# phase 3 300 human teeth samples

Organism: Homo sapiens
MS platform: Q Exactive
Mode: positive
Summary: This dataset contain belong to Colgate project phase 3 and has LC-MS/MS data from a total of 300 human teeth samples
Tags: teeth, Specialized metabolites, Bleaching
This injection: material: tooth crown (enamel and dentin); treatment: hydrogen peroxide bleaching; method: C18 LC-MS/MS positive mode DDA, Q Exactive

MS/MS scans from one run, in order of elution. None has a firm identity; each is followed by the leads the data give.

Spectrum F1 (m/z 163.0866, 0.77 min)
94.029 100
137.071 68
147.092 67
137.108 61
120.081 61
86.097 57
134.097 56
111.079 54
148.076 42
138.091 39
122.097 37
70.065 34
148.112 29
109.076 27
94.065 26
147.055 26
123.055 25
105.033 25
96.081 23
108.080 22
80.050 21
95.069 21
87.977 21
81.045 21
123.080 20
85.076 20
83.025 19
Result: Composition C9H11N2O+; not identified further.

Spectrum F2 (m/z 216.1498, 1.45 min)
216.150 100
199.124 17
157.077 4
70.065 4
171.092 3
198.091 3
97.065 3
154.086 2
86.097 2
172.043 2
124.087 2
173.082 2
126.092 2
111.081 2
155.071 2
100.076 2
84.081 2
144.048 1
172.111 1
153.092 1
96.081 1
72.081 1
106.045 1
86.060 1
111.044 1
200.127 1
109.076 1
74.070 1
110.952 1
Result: C13H18N3+; most likely C13H17N3 as [M+H]+. No structure assigned. Confidence 0.78.
Peaks: m/z 216.150 C13H18N3+ (precursor); m/z 199.124 C13H15N2+ loss of NH3; m/z 172.111 C12H14N+ loss of CH4N2; m/z 171.092 C11H11N2+ loss of C2H7N; m/z 157.077 C10H9N2+ loss of C3H9N; m/z 124.087 C6H10N3+ loss of C7H8; m/z 109.076 C6H9N2+; m/z 96.081 C6H10N+; m/z 86.097 C5H12N+; m/z 84.081 C5H10N+; m/z 72.081 C4H10N+; m/z 70.065 C4H8N+

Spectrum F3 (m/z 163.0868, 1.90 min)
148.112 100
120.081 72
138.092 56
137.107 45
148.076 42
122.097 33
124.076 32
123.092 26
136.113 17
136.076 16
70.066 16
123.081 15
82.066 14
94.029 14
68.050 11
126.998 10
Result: Composition C9H11N2O+; not identified further. This scan alone may not settle the call. Some main peaks are unassigned, so the spectrum may be mixed.
